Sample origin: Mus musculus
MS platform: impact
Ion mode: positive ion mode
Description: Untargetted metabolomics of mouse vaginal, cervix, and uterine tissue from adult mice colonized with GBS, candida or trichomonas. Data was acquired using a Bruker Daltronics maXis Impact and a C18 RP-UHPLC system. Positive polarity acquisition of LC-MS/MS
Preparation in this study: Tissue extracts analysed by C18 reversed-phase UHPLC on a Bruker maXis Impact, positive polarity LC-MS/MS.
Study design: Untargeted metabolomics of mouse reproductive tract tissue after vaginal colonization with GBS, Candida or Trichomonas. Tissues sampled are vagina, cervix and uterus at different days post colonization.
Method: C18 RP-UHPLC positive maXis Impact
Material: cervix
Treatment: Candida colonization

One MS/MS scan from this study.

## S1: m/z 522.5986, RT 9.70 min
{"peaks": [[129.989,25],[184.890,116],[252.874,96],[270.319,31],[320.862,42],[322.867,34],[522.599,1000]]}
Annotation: Tentative composition C36H76N+. A better scan would help confirm this.
